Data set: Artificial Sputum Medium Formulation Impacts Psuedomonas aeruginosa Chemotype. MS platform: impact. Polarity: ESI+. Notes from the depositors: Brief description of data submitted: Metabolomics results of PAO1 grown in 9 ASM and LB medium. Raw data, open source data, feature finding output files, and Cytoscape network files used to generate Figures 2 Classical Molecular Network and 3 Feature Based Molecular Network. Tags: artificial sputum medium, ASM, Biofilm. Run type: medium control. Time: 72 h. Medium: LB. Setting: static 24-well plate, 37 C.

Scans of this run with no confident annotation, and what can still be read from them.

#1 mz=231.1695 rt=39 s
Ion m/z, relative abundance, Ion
69.0714, 11, 
70.0674, 11, 
71.0705, 3, 
72.0819, 6, 
81.0324, 3, 
84.0457, 3, 
84.0824, 5, 
86.0969, 100, C5H12N+
87.1004, 8, 
108.0569, 3, 
109.0638, 3, 
117.0737, 4, 
126.0785, 3, 
129.1017, 3, 
142.9505, 6, 
146.0652, 3, 
176.1142, 4, 
229.0800, 2, 
ID: Tentatively H-Ile-Val-OH, CCC(C)C(N)C(=O)NC(C(=O)O)C(C)C or a related isomer (C11H22N2O3, [M+H]+). Class: Carboxylic acids and derivatives. This scan alone may not settle the call.
Chance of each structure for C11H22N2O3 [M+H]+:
- H-Ile-Val-OH, CCC(C)C(N)C(=O)NC(C(=O)O)C(C)C (0.10)
- Leucylvaline, CC(C)CC(N)C(=O)NC(C(=O)O)C(C)C (0.08)
- other (0.82)

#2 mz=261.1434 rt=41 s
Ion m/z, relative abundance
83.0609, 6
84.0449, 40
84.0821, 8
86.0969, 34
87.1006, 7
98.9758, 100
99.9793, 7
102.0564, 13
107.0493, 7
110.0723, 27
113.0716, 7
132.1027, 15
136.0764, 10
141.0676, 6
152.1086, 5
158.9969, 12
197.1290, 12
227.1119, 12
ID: Ion formula probably C11H21N2O5+.

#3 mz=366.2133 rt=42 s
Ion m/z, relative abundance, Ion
86.0954, 14, C5H12N+
110.0720, 100, C5H8N3+
129.1024, 10, C6H13N2O+
136.0785, 9, 
146.0612, 17, 
147.1139, 14, 
156.0782, 22, 
157.0851, 11, C8H13O3+
166.0600, 49, C7H8N3O2+
178.1339, 31, C10H16N3+
188.0689, 9, 
190.1340, 12, C11H16N3+
223.1540, 29, 
234.1233, 38, C12H16N3O2+
235.1204, 17, C13H17NO3+•
251.1485, 37, 
281.1549, 11, 
283.0576, 9, 
ID: Ion C17H28N5O4+, likely [M+H]+ of C17H27N5O4; structure open. This scan alone may not settle the call.
Chance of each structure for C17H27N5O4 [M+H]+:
- CC(C)CC(N)C(=O)NC(Cc1cnc[nH]1)C(=O)N1CCCC1C(=O)O (0.38)
- CCC(C)C(N)C(=O)NC(Cc1cnc[nH]1)C(=O)N1CCCC1C(=O)O (0.09)
- other (0.53)

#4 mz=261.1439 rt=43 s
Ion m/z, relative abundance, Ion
84.0452, 39, C4H6NO+
84.0817, 5, 
86.0970, 29, C5H12N+
98.9760, 100, 
99.9798, 6, 
102.0569, 5, 
107.0486, 5, C7H7O+
110.0720, 39, 
116.9876, 4, 
132.1009, 13, C6H14NO2+
136.0765, 12, C8H10NO+
143.1180, 4, C7H15N2O+
154.0758, 9, 
156.0758, 3, 
158.9954, 5, 
177.0065, 5, 
197.1279, 13, C10H17N2O2+ (loss of CH2O2 + H2O)
227.1135, 8, 
ID: Ion formula probably C11H21N2O5+. Another ion of the same compound would help confirm this.

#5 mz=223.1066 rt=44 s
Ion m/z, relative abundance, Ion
57.0299, 4, 
72.0719, 3, 
84.0835, 5, 
93.0694, 7, C7H9+
101.0110, 4, 
103.0546, 14, C8H7+
116.0698, 3, 
120.0809, 100, C8H10N+
121.0839, 15, 
129.1004, 6, 
130.0658, 4, C9H8N+ (loss of C2H7NO3)
145.0089, 14, 
156.9876, 5, 
163.0156, 4, 
165.0141, 5, 
166.0869, 8, C9H12NO2+ (loss of C2H3NO)
175.1187, 3, 
207.0546, 4, 
ID: Ion C11H15N2O3+, likely [M+H]+ of C11H14N2O3; structure open.
Chance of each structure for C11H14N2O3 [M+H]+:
- Glycyl-phenylalanine, NCC(=O)NC(Cc1ccccc1)C(=O)O (0.25)
- 2-acetamido-N-hydroxy-3-phenylpropanamide, CC(=O)NC(Cc1ccccc1)C(=O)NO (0.04)
- 2-(methylcarbamoylamino)-3-phenylpropanoic acid, CNC(=O)NC(Cc1ccccc1)C(=O)O (0.03)
- other (0.68)

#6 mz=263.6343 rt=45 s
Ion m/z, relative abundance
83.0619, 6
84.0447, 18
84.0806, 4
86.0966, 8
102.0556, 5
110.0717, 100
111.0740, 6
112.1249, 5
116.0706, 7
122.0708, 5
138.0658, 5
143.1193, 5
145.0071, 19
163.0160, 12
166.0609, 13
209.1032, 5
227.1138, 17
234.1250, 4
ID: Unknown.

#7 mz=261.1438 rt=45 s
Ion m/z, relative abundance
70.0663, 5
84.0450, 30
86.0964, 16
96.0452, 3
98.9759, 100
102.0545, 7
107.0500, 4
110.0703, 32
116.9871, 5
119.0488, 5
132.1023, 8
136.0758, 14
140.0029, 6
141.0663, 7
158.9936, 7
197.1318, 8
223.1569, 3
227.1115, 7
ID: Ion formula probably C11H21N2O5+. Another ion of the same compound would help confirm this. Much of the strong signal is not assigned to this ion.

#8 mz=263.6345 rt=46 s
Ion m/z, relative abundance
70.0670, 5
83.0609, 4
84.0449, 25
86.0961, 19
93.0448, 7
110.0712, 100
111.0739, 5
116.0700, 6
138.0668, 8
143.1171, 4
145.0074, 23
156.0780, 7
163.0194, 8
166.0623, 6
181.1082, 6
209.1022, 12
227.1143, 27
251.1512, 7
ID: Unassigned.

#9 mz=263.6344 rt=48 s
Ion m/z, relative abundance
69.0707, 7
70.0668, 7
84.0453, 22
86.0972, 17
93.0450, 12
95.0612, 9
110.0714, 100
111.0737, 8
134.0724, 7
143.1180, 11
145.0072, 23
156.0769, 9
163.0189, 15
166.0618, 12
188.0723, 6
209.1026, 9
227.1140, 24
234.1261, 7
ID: No annotation.

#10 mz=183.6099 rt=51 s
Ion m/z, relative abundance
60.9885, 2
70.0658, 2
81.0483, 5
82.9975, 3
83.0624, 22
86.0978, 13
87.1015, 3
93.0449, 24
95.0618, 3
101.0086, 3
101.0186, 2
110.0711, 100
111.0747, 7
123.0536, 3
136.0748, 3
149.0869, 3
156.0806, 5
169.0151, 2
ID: Not annotated.

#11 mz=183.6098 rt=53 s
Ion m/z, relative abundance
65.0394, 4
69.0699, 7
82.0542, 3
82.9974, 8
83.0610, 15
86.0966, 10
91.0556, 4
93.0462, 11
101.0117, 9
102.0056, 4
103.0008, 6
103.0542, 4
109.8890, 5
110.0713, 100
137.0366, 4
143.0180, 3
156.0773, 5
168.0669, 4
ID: Unassigned.

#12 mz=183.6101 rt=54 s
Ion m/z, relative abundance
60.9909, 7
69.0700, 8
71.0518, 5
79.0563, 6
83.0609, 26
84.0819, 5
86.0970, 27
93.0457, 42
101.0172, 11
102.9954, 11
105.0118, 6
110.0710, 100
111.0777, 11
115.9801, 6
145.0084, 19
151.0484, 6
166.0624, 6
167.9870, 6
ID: No annotation.

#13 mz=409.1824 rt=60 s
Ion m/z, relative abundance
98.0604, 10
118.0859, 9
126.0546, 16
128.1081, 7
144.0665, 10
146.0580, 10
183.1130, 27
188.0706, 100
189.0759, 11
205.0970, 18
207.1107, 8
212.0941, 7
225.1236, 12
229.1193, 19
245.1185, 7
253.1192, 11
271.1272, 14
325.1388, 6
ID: Precursor loses C6H12O6 to 229.1193. Small ions: 118.0859 C5H12NO2+, 98.0604 C5H8NO+.

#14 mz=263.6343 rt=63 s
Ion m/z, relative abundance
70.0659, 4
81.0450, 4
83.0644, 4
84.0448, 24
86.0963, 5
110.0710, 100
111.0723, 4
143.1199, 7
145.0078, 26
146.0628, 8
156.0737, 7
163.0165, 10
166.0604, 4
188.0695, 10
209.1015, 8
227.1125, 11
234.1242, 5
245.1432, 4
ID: No annotation.

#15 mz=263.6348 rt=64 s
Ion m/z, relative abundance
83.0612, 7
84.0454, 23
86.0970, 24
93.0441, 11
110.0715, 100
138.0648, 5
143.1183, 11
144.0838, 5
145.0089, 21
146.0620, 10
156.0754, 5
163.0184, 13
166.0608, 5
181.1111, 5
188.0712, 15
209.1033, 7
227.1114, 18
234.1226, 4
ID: No annotation.
